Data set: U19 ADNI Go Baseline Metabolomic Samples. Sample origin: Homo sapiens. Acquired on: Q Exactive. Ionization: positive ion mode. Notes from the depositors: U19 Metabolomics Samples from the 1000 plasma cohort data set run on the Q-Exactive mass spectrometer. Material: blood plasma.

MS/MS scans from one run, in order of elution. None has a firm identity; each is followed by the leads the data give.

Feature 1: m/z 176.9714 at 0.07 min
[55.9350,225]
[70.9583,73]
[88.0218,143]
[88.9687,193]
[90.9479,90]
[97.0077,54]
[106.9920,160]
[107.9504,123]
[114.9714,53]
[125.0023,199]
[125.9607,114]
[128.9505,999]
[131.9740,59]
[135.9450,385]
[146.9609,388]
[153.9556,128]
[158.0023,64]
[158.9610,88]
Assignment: Likely inorganic or metal-containing ion. Estimated probability 0.80.

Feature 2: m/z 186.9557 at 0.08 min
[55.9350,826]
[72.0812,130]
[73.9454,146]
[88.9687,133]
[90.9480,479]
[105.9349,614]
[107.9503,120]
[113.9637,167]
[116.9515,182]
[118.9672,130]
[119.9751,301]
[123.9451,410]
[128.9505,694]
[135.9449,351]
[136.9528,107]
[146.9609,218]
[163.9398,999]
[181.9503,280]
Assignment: Likely inorganic or metal-containing ion. Estimated probability 0.80.

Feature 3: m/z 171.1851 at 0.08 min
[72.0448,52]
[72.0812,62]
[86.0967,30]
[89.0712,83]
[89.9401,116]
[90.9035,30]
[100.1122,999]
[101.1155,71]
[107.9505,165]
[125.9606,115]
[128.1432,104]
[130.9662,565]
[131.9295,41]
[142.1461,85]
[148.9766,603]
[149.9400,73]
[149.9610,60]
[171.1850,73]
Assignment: Ion C10H23N2+, likely [M+H]+ of C10H22N2; structure open. Some main peaks are unassigned, so the spectrum may be mixed.

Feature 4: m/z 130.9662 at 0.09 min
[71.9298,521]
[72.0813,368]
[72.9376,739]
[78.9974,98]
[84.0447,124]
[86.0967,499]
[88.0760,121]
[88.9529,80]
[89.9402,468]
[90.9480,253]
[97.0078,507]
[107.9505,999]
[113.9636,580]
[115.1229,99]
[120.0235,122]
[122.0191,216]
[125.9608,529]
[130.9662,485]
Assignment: Likely iron adduct ion: FeC2H5NO2+. Estimated probability 0.97.

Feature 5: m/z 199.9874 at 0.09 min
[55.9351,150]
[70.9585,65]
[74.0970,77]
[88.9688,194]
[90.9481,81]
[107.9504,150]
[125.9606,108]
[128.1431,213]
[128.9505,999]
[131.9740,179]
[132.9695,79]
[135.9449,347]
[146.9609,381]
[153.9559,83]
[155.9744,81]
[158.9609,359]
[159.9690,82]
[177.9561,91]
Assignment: Likely inorganic or metal-containing ion. Estimated probability 0.80.

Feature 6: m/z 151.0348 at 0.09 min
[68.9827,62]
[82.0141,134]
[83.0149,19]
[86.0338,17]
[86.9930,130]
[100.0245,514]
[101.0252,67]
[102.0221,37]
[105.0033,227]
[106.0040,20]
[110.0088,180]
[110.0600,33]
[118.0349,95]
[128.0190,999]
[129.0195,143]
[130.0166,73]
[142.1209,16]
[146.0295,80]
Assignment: Likely magnesium adduct ion: MgC5H7N2O2+. Estimated probability 0.79.

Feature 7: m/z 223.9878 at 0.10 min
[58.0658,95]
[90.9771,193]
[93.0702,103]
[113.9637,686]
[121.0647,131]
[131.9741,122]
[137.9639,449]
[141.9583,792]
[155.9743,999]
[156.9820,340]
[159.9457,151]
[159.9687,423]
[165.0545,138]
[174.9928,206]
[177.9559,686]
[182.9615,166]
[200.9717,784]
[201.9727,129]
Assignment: Likely inorganic or metal-containing ion. Estimated probability 0.80.

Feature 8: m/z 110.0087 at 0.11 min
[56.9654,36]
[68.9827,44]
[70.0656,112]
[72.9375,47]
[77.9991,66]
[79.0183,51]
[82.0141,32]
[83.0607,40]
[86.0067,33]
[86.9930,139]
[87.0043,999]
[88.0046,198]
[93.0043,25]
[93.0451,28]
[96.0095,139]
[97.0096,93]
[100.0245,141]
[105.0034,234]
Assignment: Likely magnesium adduct ion: MgC3H4NO2+. Estimated probability 0.94.

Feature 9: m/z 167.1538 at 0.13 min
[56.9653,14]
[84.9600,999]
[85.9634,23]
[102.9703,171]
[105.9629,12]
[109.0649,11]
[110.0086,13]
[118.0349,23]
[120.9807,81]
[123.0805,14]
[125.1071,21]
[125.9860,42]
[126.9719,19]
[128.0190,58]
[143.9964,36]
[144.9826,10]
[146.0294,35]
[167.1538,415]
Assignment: Ion formula probably C10H19N2+. The call may need more than this one scan. Some main peaks are unassigned, so the spectrum may be mixed.

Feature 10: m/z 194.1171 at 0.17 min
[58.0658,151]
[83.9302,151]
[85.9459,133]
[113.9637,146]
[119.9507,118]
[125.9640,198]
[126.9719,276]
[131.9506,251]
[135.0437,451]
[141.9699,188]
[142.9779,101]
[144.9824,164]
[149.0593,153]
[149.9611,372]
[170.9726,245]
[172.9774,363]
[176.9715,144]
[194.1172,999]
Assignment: Ion formula probably C11H16NO2+. This scan alone may not settle the call. Some main peaks are unassigned, so the spectrum may be mixed.

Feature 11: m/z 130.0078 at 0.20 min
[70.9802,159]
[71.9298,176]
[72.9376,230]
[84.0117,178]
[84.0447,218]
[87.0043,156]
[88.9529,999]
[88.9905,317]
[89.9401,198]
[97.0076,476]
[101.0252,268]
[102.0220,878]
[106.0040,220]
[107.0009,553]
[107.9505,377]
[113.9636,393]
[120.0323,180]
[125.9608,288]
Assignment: No formula scored well. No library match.

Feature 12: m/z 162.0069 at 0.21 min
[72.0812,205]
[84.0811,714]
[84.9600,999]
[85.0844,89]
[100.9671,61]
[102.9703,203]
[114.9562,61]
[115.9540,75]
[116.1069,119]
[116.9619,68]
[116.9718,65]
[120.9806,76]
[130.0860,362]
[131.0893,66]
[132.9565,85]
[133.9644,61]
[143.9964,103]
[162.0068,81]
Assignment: Likely calcium adduct ion: CaC3H8NO4+. Estimated probability 0.68.

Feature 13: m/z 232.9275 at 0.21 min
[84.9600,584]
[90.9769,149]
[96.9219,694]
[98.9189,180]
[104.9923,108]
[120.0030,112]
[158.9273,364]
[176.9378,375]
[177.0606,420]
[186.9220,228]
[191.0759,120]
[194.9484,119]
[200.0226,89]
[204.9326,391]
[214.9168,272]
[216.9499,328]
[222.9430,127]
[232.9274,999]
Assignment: Likely inorganic or metal-containing ion. Estimated probability 0.80.

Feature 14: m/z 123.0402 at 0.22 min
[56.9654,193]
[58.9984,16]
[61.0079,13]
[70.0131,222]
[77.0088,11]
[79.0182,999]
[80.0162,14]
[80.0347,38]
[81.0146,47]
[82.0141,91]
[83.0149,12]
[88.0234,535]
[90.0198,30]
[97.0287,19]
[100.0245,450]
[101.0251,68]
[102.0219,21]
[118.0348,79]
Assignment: Likely magnesium adduct ion: MgC4H7N2O+. This scan alone may not settle the call. Estimated probability 0.85.

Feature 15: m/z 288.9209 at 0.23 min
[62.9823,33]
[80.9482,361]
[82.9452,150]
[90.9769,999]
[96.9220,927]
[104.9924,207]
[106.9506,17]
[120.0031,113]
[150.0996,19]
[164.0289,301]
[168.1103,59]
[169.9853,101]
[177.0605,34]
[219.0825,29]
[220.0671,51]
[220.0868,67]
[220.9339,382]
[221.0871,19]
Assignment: Likely inorganic or metal-containing ion. This scan alone may not settle the call. Estimated probability 0.78.
